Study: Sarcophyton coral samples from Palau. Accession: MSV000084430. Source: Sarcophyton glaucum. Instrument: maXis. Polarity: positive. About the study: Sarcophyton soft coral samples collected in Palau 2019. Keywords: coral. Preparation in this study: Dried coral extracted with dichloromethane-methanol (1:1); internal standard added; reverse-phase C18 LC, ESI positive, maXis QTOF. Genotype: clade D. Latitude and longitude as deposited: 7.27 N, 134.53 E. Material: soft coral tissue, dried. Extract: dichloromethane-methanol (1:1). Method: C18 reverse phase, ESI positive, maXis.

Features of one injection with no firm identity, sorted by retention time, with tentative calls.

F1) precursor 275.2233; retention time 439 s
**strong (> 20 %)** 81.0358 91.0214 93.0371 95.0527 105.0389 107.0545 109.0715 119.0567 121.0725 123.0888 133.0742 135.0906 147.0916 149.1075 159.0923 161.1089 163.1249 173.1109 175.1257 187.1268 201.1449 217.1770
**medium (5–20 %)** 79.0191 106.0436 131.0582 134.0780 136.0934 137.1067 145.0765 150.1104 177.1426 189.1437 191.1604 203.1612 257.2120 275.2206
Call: Mass differences fit H2O to 257.2120. By mass alone: 149.1075 C9H13N2+.

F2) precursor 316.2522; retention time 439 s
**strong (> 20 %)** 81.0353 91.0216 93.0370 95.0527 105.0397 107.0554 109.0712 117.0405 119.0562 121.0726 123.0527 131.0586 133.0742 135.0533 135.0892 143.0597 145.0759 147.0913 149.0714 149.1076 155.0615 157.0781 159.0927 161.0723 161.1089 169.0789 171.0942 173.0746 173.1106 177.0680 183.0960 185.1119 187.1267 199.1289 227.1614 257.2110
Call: Not annotated.

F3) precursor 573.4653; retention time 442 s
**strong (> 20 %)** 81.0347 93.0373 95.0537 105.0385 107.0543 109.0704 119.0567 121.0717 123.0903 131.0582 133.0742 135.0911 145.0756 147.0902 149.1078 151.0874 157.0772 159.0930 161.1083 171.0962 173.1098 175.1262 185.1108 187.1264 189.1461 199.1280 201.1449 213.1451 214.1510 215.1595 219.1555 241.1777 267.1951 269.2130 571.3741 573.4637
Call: By mass alone: 149.1078 C9H13N2+, 135.0911 C8H11N2+.

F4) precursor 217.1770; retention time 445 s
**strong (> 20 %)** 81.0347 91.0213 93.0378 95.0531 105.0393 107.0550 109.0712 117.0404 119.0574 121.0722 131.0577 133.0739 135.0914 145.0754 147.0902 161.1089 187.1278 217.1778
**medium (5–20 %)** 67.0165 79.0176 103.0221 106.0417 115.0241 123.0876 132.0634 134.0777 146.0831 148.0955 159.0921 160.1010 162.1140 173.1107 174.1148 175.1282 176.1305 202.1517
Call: Unknown.

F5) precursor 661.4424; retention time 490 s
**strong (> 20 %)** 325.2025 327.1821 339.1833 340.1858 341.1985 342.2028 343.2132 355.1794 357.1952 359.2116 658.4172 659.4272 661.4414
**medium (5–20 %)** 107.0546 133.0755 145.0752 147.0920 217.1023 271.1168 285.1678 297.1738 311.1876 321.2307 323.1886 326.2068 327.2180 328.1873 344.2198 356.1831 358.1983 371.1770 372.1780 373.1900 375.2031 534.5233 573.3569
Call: Unassigned.

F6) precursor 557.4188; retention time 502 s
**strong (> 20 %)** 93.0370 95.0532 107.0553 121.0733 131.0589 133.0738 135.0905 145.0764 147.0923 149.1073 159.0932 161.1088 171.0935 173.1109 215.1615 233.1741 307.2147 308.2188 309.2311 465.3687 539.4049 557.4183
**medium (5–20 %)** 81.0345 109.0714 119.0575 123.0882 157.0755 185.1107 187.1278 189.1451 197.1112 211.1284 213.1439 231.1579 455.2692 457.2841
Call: By mass alone: 149.1073 C9H13N2+.

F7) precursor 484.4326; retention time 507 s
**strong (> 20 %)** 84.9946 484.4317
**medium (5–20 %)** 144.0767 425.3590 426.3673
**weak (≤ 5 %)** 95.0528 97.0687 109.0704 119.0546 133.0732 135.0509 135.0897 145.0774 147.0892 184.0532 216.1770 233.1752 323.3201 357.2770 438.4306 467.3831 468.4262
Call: Mass differences fit C3H9N to 425.3590. By mass alone: 144.0767 C5H10N3O2+.

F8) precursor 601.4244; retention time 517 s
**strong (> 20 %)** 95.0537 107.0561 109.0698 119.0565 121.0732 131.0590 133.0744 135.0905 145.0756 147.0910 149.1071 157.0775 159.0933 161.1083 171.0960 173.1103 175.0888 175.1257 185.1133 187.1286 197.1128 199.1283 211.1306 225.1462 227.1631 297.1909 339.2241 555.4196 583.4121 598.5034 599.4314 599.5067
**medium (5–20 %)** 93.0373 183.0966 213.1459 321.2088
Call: Mass differences fit H2O to 583.4121. By mass alone: 149.1071 C9H13N2+.

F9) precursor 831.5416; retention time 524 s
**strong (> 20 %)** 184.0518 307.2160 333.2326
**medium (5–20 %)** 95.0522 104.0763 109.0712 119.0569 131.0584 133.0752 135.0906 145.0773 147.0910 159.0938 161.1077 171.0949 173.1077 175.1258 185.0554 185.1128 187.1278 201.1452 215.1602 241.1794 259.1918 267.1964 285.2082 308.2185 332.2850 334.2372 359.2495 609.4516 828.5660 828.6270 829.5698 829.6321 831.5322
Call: By mass alone: 161.1077 C10H13N2+.

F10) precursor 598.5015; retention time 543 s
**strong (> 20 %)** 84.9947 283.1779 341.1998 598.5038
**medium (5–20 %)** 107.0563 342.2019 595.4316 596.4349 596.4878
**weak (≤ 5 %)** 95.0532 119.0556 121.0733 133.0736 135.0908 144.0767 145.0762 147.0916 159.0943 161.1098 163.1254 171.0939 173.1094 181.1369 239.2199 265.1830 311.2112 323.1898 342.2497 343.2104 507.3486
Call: Unassigned.

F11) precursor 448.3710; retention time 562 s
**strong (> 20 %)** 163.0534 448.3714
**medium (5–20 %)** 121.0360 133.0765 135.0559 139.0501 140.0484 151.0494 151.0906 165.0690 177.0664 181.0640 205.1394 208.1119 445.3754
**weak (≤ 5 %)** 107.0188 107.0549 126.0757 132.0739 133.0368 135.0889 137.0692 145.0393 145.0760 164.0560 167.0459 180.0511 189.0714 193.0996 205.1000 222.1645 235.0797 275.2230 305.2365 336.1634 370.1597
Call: By mass alone: 139.0501 C6H7N2O2+.

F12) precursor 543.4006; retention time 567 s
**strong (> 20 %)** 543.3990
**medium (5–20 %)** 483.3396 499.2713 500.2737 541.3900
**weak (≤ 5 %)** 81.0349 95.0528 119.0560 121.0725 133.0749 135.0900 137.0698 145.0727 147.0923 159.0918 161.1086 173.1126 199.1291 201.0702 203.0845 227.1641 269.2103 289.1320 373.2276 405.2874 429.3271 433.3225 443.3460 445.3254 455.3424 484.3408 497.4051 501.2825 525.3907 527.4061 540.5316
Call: Unknown.

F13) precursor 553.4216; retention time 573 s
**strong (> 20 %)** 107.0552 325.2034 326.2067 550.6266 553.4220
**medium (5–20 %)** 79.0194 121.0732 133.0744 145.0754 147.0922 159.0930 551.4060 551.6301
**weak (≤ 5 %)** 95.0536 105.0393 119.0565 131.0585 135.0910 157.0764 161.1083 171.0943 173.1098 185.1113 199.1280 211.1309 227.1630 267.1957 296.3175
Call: No annotation.

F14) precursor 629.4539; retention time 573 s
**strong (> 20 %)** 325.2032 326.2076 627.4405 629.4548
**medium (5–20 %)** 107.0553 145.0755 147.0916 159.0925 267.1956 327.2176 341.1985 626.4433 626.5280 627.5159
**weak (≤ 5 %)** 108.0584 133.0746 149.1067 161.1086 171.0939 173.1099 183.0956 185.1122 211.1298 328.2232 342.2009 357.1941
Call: Unassigned.

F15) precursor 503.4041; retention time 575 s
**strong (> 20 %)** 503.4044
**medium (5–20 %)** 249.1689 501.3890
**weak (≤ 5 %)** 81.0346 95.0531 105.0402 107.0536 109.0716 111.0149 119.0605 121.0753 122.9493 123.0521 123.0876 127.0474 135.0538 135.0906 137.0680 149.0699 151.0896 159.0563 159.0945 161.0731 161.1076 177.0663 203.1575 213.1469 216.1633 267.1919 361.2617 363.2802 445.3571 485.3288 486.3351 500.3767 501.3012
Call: By mass alone: 161.1076 C10H13N2+, 119.0605 C7H7N2+.

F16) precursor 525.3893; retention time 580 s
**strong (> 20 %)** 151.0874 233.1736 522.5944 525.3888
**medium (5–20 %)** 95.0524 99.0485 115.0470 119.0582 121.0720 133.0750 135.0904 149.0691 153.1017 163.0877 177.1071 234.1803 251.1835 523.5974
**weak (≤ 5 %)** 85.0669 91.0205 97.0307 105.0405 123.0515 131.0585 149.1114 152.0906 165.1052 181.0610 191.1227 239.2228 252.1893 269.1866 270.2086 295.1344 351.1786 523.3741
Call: No annotation.
